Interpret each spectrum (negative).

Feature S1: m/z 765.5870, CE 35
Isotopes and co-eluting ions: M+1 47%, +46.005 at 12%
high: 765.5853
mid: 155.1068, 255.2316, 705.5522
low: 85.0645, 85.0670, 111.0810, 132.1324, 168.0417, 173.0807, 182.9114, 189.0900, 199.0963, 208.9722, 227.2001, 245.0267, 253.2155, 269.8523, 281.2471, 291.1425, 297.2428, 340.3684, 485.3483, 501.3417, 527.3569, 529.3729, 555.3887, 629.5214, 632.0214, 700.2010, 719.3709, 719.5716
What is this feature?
Best ion formula, uncertain: C45H81O9-. RT = 5.8 min.
Peaks: 765.5853: C45H81O9- (precursor) | 555.3887: C31H55O8- | 529.3729: C29H53O8- | 527.3569: C29H51O8- | 501.3417: C27H49O8- | 297.2428: C18H33O3- | 291.1425: C13H23O7- | 281.2471: C18H33O2- | 255.2316: C16H31O2- | 253.2155: C16H29O2- | 227.2001: C14H27O2- | 199.0963: C10H15O4- | 173.0807: C8H13O4- | 168.0417: C8H8O4-• | 155.1068: C9H15O2- | 111.0810: C7H11O- | 85.0645: C5H9O-

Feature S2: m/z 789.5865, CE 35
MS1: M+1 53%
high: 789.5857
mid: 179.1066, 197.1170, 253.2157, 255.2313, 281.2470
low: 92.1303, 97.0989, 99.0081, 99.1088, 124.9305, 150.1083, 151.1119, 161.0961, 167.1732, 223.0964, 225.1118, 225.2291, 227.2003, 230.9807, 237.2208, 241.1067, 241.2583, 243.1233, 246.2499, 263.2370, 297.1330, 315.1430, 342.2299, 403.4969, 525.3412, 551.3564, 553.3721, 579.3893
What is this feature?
Best ion formula, uncertain: C47H81O9-. RT = 5.8 min.
Peaks: 789.5857: C47H81O9- (precursor) | 553.3721: C31H53O8- | 551.3564: C31H51O8- | 525.3412: C29H49O8- | 315.1430: C15H23O7- | 297.1330: C15H21O6- | 281.2470: C18H33O2- | 263.2370: C18H31O- | 255.2313: C16H31O2- | 253.2157: C16H29O2- | 243.1233: C12H19O5- | 241.1067: C12H17O5- | 237.2208: C16H29O- | 227.2003: C14H27O2- | 225.1118: C12H17O4- | 223.0964: C12H15O4- | 197.1170: C11H17O3- | 179.1066: C11H15O2- | 161.0961: C11H13O- | 151.1119: C10H15O- | 99.0081: C4H3O3-

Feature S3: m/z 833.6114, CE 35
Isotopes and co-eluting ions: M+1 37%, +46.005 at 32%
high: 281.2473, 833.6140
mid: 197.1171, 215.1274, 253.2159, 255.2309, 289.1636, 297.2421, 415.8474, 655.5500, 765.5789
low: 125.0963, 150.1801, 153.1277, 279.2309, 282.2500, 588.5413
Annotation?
No confident formula. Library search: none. RT = 5.8 min

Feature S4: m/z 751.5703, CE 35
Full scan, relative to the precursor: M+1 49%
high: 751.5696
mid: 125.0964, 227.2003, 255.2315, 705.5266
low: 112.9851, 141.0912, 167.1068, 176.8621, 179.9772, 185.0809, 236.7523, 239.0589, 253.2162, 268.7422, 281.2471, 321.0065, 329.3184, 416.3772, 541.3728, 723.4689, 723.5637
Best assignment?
Best ion formula, uncertain: C44H79O9-. (p = 0.65). RT = 5.8 min.
Peaks: 751.5696: C44H79O9- (precursor) | 705.5266: C42H73O8- loss of C2H6O | 541.3728: C30H53O8- | 281.2471: C18H33O2- | 255.2315: C16H31O2- | 253.2162: C16H29O2- | 227.2003: C14H27O2- | 185.0809: C9H13O4- | 167.1068: C10H15O2- | 141.0912: C8H13O2- | 125.0964: C8H13O-

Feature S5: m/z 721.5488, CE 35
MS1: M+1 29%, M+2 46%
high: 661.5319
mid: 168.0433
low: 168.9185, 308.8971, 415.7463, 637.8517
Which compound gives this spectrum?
Best ion formula, uncertain: C38H78N2O8P-. A better scan would help confirm this. RT = 5.8 min

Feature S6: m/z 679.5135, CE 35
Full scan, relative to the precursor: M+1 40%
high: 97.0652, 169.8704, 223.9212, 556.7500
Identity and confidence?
Best ion formula, uncertain: C40H71O8-. A better scan would help confirm this. Some main peaks are unassigned, so the spectrum may be mixed. RT = 5.8 min

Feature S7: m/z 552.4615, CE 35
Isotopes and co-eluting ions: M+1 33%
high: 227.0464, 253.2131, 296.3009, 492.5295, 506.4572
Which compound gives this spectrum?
Composition C33H62NO5-; not identified further. Some main peaks are unassigned, so the spectrum may be mixed. RT = 5.8 min

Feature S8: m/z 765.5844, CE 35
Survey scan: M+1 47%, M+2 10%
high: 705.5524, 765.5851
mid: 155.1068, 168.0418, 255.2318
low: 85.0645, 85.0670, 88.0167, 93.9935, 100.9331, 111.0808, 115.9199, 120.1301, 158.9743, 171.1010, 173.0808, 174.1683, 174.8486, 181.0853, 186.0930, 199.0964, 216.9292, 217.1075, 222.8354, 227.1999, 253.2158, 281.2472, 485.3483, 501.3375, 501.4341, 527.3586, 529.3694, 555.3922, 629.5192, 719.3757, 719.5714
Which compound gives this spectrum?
Best ion formula, uncertain: C45H81O9-. A better scan would help confirm this. RT = 5.9 min

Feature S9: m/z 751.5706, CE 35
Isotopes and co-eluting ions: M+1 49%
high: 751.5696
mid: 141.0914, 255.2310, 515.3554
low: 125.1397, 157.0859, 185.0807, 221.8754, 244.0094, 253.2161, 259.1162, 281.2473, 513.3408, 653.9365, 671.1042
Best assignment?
Best ion formula, uncertain: C44H79O9-. (p = 0.78). RT = 5.9 min.
Peaks: 751.5696: C44H79O9- (precursor) | 515.3554: C28H51O8- | 513.3408: C28H49O8- | 281.2473: C18H33O2- | 255.2310: C16H31O2- | 253.2161: C16H29O2- | 185.0807: C9H13O4- | 157.0859: C8H13O3- | 141.0914: C8H13O2-

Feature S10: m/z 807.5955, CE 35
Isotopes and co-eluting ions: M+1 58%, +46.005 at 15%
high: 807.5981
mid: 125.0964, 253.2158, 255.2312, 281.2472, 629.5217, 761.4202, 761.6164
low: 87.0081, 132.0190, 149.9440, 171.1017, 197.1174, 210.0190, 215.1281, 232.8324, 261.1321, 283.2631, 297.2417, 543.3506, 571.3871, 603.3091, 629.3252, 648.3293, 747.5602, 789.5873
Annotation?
Best ion formula, uncertain: C47H83O10-. (p = 0.54). RT = 5.9 min.
Peaks: 807.5981: C47H83O10- (precursor) | 543.3506: C29H51O9- | 297.2417: C18H33O3- | 283.2631: C18H35O2- | 281.2472: C18H33O2- | 261.1321: C12H21O6- | 255.2312: C16H31O2- | 253.2158: C16H29O2- | 215.1281: C11H19O4- | 197.1174: C11H17O3- | 171.1017: C9H15O3- | 125.0964: C8H13O- | 87.0081: C3H3O3-

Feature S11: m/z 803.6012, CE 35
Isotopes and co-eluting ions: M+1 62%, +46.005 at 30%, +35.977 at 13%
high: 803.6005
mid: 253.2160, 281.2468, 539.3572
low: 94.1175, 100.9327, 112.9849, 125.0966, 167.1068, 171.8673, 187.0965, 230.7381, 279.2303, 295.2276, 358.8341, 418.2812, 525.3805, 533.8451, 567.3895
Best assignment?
Best ion formula, uncertain: C48H83O9-. RT = 5.9 min.
Peaks: 803.6005: C48H83O9- (precursor) | 539.3572: C30H51O8- | 281.2468: C18H33O2- | 253.2160: C16H29O2- | 187.0965: C9H15O4- | 167.1068: C10H15O2- | 125.0966: C8H13O-

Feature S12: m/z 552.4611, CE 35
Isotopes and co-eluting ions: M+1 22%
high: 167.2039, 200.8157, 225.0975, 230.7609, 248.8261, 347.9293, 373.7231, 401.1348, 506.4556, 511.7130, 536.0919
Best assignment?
Best ion formula, uncertain: C33H62NO5-. Some main peaks are unassigned, so the spectrum may be mixed. RT = 5.9 min

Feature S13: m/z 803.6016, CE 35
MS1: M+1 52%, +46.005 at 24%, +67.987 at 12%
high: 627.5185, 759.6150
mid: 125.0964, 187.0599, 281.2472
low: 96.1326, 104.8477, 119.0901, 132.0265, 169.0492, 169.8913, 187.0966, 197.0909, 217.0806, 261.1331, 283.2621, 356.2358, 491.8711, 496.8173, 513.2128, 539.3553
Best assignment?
Best ion formula, uncertain: C48H83O9-. RT = 5.9 min.
Peaks: 627.5185: C37H71O7- | 539.3553: C30H51O8- | 283.2621: C18H35O2- | 281.2472: C18H33O2- | 261.1331: C12H21O6- | 187.0966: C9H15O4- | 187.0599: C8H11O5- | 169.0492: C8H9O4- | 125.0964: C8H13O-

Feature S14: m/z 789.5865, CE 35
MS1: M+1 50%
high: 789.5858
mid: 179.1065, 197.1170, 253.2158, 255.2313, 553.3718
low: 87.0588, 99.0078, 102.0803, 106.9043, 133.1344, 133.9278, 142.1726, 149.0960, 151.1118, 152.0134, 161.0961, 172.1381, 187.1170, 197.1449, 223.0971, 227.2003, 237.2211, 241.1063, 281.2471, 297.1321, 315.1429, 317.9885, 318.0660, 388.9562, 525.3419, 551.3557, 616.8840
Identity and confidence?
Best ion formula, uncertain: C47H81O9-. RT = 5.9 min.
Peaks: 789.5858: C47H81O9- (precursor) | 553.3718: C31H53O8- | 551.3557: C31H51O8- | 525.3419: C29H49O8- | 315.1429: C15H23O7- | 297.1321: C15H21O6- | 281.2471: C18H33O2- | 255.2313: C16H31O2- | 253.2158: C16H29O2- | 241.1063: C12H17O5- | 237.2211: C16H29O- | 227.2003: C14H27O2- | 223.0971: C12H15O4- | 197.1170: C11H17O3- | 179.1065: C11H15O2- | 161.0961: C11H13O- | 151.1118: C10H15O- | 149.0960: C10H13O-

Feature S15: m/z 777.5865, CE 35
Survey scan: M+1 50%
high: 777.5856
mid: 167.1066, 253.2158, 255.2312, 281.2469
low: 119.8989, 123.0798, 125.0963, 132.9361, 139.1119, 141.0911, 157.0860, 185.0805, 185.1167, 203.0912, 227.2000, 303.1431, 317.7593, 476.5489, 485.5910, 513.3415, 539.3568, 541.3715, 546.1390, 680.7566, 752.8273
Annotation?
Best ion formula, uncertain: C46H81O9-. RT = 5.9 min.
Peaks: 777.5856: C46H81O9- (precursor) | 541.3715: C30H53O8- | 539.3568: C30H51O8- | 513.3415: C28H49O8- | 303.1431: C14H23O7- | 281.2469: C18H33O2- | 255.2312: C16H31O2- | 253.2158: C16H29O2- | 227.2000: C14H27O2- | 203.0912: C9H15O5- | 185.1167: C10H17O3- | 185.0805: C9H13O4- | 167.1066: C10H15O2- | 157.0860: C8H13O3- | 141.0911: C8H13O2- | 139.1119: C9H15O- | 125.0963: C8H13O-

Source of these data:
Source: Homo sapiens
MS platform: Obitrap ID-X Tribrid
Material: tibial bone
Method: HILIC, negative ESI, metabolomics
Clinical group: deceased body donor
Decomposition stage: Fresh
Time: 2-10 days (fresh, pre-placement)
Dataset: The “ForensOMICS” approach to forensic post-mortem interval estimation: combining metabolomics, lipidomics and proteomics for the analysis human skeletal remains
